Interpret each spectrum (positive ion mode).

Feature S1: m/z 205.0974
52.932 / 47
72.081 / 60
73.935 / 53
88.021 / 46
90.977 / 213
91.890 / 49
91.892 / 91
109.065 / 67 "C7H9O+ loss of C4H4N2O"
109.114 / 45
144.081 / 123 "C10H10N+ loss of CH3NO2"
146.060 / 646 "C9H8NO+ loss of C2H5NO"
165.981 / 58
169.086 / 51
188.071 / 999 "C11H10NO2+ loss of NH3"
189.074 / 74
-> Likely Tryptophan, NC(Cc1c[nH]c2ccccc12)C(=O)O (C11H12N2O2, [M+H]+). Elutes at 2.9 min.
Structure candidates for C11H12N2O2 [M+H]+, most likely first: Tryptophan, NC(Cc1c[nH]c2ccccc12)C(=O)O: 0.80; something else: 0.20

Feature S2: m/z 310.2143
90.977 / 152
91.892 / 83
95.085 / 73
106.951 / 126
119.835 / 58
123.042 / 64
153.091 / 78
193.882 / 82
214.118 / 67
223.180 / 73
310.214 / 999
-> Best ion formula, uncertain: C16H33KNO2+. Another ion of the same compound would help confirm this. Elutes at 4.4 min.

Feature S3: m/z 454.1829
64.983 / 49
86.097 / 126 "C5H12N+"
86.991 / 48
91.891 / 147
124.140 / 69
133.086 / 56 "C6H13O3+"
167.086 / 109 "C13H11+"
278.151 / 999 "C17H21NNaO+ loss of C6H8O6"
279.155 / 293
318.026 / 55
355.731 / 54
-> Best ion formula, uncertain: C23H29NNaO7+. Another ion of the same compound would help confirm this. Elutes at 3.3 min.

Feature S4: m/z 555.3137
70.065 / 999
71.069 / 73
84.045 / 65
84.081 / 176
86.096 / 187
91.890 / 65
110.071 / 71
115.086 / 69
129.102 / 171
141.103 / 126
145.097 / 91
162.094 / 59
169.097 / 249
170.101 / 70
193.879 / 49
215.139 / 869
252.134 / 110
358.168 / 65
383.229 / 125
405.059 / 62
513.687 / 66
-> Formula candidates: C25H43N6O8+ (score 0.30, explains 76%). Fragments with one fitting formula: 169.097 C8H13N2O2+, 145.097 C6H13N2O2+, 141.103 C7H13N2O+, 129.102 C6H13N2O+, 115.086 C5H11N2O+, 110.071 C5H8N3+, 86.096 C5H12N+, 84.081 C5H10N+, 84.045 C4H6NO+, 70.065 C4H8N+. Possible markers: 86.096 (leucine or isoleucine immonium), 84.081 (lysine or pipecolate immonium), 70.065 (proline immonium). Elutes at 2.1 min.

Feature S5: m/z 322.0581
69.918 / 20
70.065 / 49 "C4H8N+"
72.081 / 60 "C4H10N+"
77.997 / 21
84.045 / 43 "C4H6NO+"
84.081 / 115 "C5H10N+"
86.097 / 112
104.980 / 22
111.087 / 23
120.081 / 53 "C8H10N+"
129.103 / 70
138.040 / 999
139.043 / 74
173.129 / 29
202.162 / 22
274.013 / 37
322.058 / 387 "C10H13N5NaO4S+ precursor"
-> Ion C10H13N5NaO4S+, likely [M+Na]+ of C10H13N5O4S; structure open. Another ion of the same compound would help confirm this. Elutes at 0.7 min.

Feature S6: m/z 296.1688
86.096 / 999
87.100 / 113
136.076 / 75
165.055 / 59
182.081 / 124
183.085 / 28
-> [M+H]+ of C15H22N2O4; a weak lead is H-Leu-Tyr-OH, CC(C)CC(N)C(=O)NC(Cc1ccc(O)cc1)C(=O)O or something close to it. The selected precursor is its M+1 isotope peak. Elutes at 1.4 min.

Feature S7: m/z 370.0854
56.050 / 59 "C3H6N+"
70.065 / 589 "C4H8N+"
72.081 / 71 "C4H10N+"
84.081 / 601 "C5H10N+"
86.097 / 503 "C5H12N+"
88.944 / 64
110.071 / 198 "C5H8N3+"
123.953 / 58
129.066 / 156 "C5H9N2O2+"
129.102 / 508 "C6H13N2O+"
130.086 / 512 "C6H12NO2+"
141.103 / 86 "C7H13N2O+"
142.048 / 111 "C4H9NNaO3+"
147.113 / 415 "C6H15N2O2+"
181.011 / 223 "C6H6NaO5+ loss of C6H11N3O4"
187.108 / 477 "C8H15N2O3+ loss of C4H2NNaO6"
194.054 / 658 "C6H9N3NaO3+ loss of C6H8O6"
197.129 / 407
199.022 / 999 "C6H8NaO6+ loss of C6H9N3O3"
200.025 / 87
255.131 / 93
370.087 / 153 "C12H17N3NaO9+ precursor"
-> Ion C12H17N3NaO9+, likely [M+Na]+ of C12H17N3O9; structure open. Elutes at 0.6 min.
Structure candidates for C12H17N3O9 [M+Na]+, most likely first: Cc1ncc([N+](=O)[O-])n1CCOC1OC(C(=O)O)C(O)C(O)C1O: 0.48; CCn1c([N+](=O)[O-])cnc1COC1OC(C(=O)O)C(O)C(O)C1O: 0.04; something else: 0.48

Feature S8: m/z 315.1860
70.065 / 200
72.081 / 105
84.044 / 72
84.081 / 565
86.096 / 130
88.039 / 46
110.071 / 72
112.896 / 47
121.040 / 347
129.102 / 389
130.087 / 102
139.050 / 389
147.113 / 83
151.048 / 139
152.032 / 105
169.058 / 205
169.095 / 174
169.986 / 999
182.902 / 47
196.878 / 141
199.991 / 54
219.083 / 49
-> Fragments with one fitting formula: 147.113 C6H15N2O2+, 139.050 C6H7N2O2+, 130.087 C6H12NO2+, 129.102 C6H13N2O+, 110.071 C5H8N3+, 86.096 C5H12N+, 84.081 C5H10N+, 84.044 C4H6NO+, 72.081 C4H10N+, 70.065 C4H8N+. Possible markers: 84.081 (lysine or pipecolate immonium), 70.065 (proline immonium). Elutes at 0.2 min.

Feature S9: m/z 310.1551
70.066 / 103 "C4H8N+"
72.081 / 69 "C4H10N+"
73.094 / 65
76.022 / 61
84.081 / 125 "C5H10N+"
86.096 / 336 "C5H12N+"
91.893 / 82
110.071 / 70 "C5H8N3+"
118.142 / 62
120.081 / 123 "C8H10N+ loss of C10H10N2O2"
130.086 / 71 "C6H12NO2+ loss of C12H8N2"
157.134 / 121
170.060 / 127 "C11H8NO+ loss of C7H12N2O"
183.776 / 67
186.091 / 382 "C12H12NO+ loss of C6H8N2O"
187.095 / 84
200.107 / 273 "C13H14NO+ loss of C5H6N2O"
228.102 / 137 "C14H14NO2+ loss of C4H6N2"
235.118 / 126
295.346 / 67
310.155 / 999 "C18H20N3O2+ precursor"
-> Best ion formula, uncertain: C18H20N3O2+. Elutes at 2.4 min.
Structure candidates for C18H19N3O2 [M+H]+, most likely first: Cc1nccn1CC1CCc2c(c3cccc(O)c3n2C)C1=O: 0.29; Cc1nccn1CC1CCc2c(c3cc(O)ccc3n2C)C1=O: 0.10; Cc1nccn1CC1CCc2c(c3ccc(O)cc3n2C)C1=O: 0.07; something else: 0.54

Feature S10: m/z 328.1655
59.061 / 170 "C2H7N2+"
60.081 / 23
85.028 / 187 "C4H5O2+"
86.096 / 21
89.060 / 39
90.977 / 24
107.086 / 67 "C8H11+"
123.042 / 23
137.058 / 42
149.096 / 53 "C10H13O+ loss of C8H9N3O2"
157.050 / 22
170.096 / 57 "C12H12N+ loss of C6H10N2O3"
183.063 / 28
184.113 / 31
212.107 / 999 "C14H14NO+ loss of C4H8N2O2"
213.111 / 151
253.134 / 81 "C16H17N2O+ loss of C2H5NO2"
255.121 / 28
270.160 / 274 "C16H20N3O+ loss of C2H2O2"
271.163 / 30
328.166 / 64 "C18H22N3O3+ precursor"
-> Best ion formula, uncertain: C18H22N3O3+. Elutes at 2.9 min.

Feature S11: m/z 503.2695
70.065 / 431 "C4H8N+"
72.081 / 592 "C4H10N+"
74.060 / 139 "C3H8NO+"
84.045 / 153 "C4H6NO+"
84.081 / 292 "C5H10N+"
86.096 / 999 "C5H12N+"
87.055 / 161 "C3H7N2O+"
87.100 / 86
88.039 / 84 "C3H6NO2+"
102.055 / 167 "C4H8NO2+"
110.071 / 125 "C5H8N3+"
116.071 / 95 "C5H10NO2+"
118.086 / 172 "C5H12NO2+"
120.081 / 117 "C8H10N+"
129.102 / 496 "C6H13N2O+"
132.102 / 111 "C6H14NO2+"
143.118 / 96 "C7H15N2O+"
187.108 / 84 "C8H15N2O3+"
199.180 / 97 "C11H23N2O+"
215.139 / 183 "C10H19N2O3+"
217.141 / 81
243.134 / 276 "C11H19N2O4+"
-> Best ion formula, uncertain: C22H39N4O9+. Elutes at 2.5 min.
Structure candidates for C22H38N4O9 [M+H]+, most likely first: CC(C)CC(N)C(=O)NC(CCC(=O)O)C(=O)NC(CCC(=O)O)C(=O)NC(CC(C)C)C(=O)O: 0.13; something else: 0.87

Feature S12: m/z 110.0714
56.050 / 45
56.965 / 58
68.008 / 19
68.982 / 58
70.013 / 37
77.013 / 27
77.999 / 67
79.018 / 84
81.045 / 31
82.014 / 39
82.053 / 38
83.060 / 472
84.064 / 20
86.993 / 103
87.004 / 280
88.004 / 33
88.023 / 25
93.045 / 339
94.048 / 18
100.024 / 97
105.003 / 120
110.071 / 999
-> Best ion formula, uncertain: C5H8N3+. Elutes at 0.3 min.

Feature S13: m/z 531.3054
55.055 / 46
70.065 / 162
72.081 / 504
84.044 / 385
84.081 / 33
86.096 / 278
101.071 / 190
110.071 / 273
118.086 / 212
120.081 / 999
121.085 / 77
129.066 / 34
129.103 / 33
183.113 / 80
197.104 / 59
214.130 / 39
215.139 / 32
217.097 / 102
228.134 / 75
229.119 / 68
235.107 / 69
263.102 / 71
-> Fragments with one fitting formula: 120.081 C8H10N+, 118.086 C5H12NO2+, 110.071 C5H8N3+, 101.071 C4H9N2O+, 86.096 C5H12N+, 84.044 C4H6NO+, 72.081 C4H10N+, 70.065 C4H8N+. Possible markers: 120.081 (phenylalanine immonium), 110.071 (histidine immonium), 86.096 (leucine or isoleucine immonium). Elutes at 2.6 min.

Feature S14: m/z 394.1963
86.096 / 541 "C5H12N+"
88.039 / 76 "C3H6NO2+"
120.081 / 999 "C8H10N+"
121.084 / 130
129.103 / 49 "C6H13N2O+"
130.065 / 108 "C9H8N+"
132.102 / 144 "C6H14NO2+"
149.023 / 66 "C8H5O3+"
165.091 / 53 "C10H13O2+"
166.087 / 56 "C9H12NO2+"
175.087 / 183 "C10H11N2O+"
183.113 / 54 "C9H15N2O2+"
190.087 / 93 "C11H12NO2+"
197.089 / 52
200.139 / 165 "C9H18N3O2+ loss of C10H10O4"
201.114 / 61
201.124 / 422 "C9H17N2O3+ loss of C10H11NO3"
217.098 / 62 "C12H13N2O2+ loss of C7H15NO4"
229.118 / 77 "C10H17N2O4+ loss of C9H11NO2"
235.108 / 893 "C12H15N2O3+ loss of C7H13NO3"
236.111 / 93
263.102 / 159 "C13H15N2O4+ loss of C6H13NO2"
-> Ion C19H28N3O6+, likely [M+H]+ of C19H27N3O6; structure open. Elutes at 2.8 min.
Structure candidates for C19H27N3O6 [M+H]+, most likely first: Asp-Phe-Ile, CCC(C)C(NC(=O)C(Cc1ccccc1)NC(=O)C(N)CC(=O)O)C(=O)O: 0.17; Asp-Ile-Phe, CCC(C)C(NC(=O)C(N)CC(=O)O)C(=O)NC(Cc1ccccc1)C(=O)O: 0.04; something else: 0.79

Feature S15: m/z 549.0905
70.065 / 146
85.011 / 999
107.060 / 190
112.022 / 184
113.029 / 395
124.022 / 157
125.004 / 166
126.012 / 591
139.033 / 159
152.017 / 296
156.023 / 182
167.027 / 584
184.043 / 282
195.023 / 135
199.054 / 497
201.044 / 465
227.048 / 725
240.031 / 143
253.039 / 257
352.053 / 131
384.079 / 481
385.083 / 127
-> Fragments with one fitting formula: 107.060 C6H7N2+, 70.065 C4H8N+. Elutes at 2.3 min.

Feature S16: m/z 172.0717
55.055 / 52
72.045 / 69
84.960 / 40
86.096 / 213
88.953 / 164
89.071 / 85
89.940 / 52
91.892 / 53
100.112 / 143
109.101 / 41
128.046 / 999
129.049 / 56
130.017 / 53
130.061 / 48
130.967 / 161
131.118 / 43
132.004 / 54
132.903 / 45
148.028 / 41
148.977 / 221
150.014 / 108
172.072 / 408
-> Likely Metronidazole, Cc1ncc([N+](=O)[O-])n1CCO (C6H9N3O3, [M+H]+). Elutes at 3.6 min.

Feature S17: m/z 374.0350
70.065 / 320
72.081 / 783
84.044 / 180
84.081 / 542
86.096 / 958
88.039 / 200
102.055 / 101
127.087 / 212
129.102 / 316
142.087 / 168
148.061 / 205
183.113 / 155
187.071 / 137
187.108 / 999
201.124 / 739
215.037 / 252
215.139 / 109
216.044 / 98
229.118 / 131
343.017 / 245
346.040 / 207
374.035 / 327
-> Mass differences fit CO to 346.040. Fragments with one fitting formula: 148.061 C5H10NO4+, 142.087 C7H12NO2+, 129.102 C6H13N2O+, 127.087 C6H11N2O+, 102.055 C4H8NO2+, 88.039 C3H6NO2+, 86.096 C5H12N+, 84.081 C5H10N+, 84.044 C4H6NO+, 72.081 C4H10N+, 70.065 C4H8N+. Possible markers: 86.096 (leucine or isoleucine immonium), 84.081 (lysine or pipecolate immonium), 84.044 (glutamate or glutamine fragment). Elutes at 0.6 min.

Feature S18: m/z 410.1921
70.065 / 75 "C4H8N+"
72.081 / 114 "C4H10N+"
84.081 / 33
85.040 / 129 "C3H5N2O+"
86.096 / 213 "C5H12N+"
88.039 / 21
110.071 / 22
120.081 / 40 "C8H10N+"
129.102 / 37
132.102 / 103 "C6H14NO2+"
135.068 / 39
136.076 / 504 "C8H10NO+"
137.079 / 61
146.060 / 77 "C9H8NO+"
188.071 / 53 "C11H10NO2+"
191.082 / 50 "C10H11N2O2+"
206.081 / 97 "C11H12NO3+"
233.092 / 109 "C12H13N2O3+ loss of C7H15NO4"
251.102 / 999 "C12H15N2O4+ loss of C7H13NO3"
252.106 / 118
279.097 / 139 "C13H15N2O5+ loss of C6H13NO2"
357.180 / 35
-> [M+H]+ of C19H27N3O7; a weak lead is Asp-Tyr-Ile, CCC(C)C(NC(=O)C(Cc1ccc(O)cc1)NC(=O)C(N)CC(=O)O)C(=O)O or something close to it. Elutes at 2.5 min.
Structure candidates for C19H27N3O7 [M+H]+, most likely first: Asp-Tyr-Leu, CC(C)CC(NC(=O)C(Cc1ccc(O)cc1)NC(=O)C(N)CC(=O)O)C(=O)O: 0.27; Asp-Tyr-Ile, CCC(C)C(NC(=O)C(Cc1ccc(O)cc1)NC(=O)C(N)CC(=O)O)C(=O)O: 0.17; something else: 0.56

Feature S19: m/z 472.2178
57.070 / 158 "C4H9+"
64.978 / 183
77.965 / 59
83.913 / 65
85.028 / 327 "C4H5O2+"
95.948 / 54
102.887 / 65
149.023 / 999 "C8H5O3+"
150.027 / 76
167.027 / 65
167.033 / 114 "C8H7O4+"
193.889 / 64
194.061 / 61 "C13H8NO+"
200.952 / 84
325.054 / 86
327.986 / 65
366.228 / 64 "C20H32NO5+ loss of C2H2O5"
462.036 / 64
469.997 / 67
-> Best ion formula, uncertain: C22H34NO10+. Elutes at 4.5 min.
Structure candidates for C22H30O10 [M+NH4]+, most likely first: CCCCC(CC)COC(=O)c1ccccc1C(=O)OC1OC(C(=O)O)C(O)C(O)C1O: 0.28; something else: 0.72

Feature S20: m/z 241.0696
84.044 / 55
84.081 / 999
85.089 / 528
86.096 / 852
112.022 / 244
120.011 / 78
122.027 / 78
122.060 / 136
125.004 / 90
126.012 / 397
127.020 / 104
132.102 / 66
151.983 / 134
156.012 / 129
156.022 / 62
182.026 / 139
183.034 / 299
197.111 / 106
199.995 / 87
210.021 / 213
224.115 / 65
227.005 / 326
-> Best ion formula, uncertain: C10H10N4NaO2+. Another ion of the same compound would help confirm this. Some main peaks are unassigned, so the spectrum may be mixed. Elutes at 0.8 min.

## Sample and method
Organism: Homo sapiens
Mass spectrometer: Q Exactive
Study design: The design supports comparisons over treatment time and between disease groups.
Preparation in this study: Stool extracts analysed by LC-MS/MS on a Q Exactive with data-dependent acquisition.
Sample metadata: clinical group: inflammatory bowel disease; material: feces; time: week 2
Project: Untargeted Metabolomics Samples UCSD
Tags: untargeted metabolomics, LCMS
Repository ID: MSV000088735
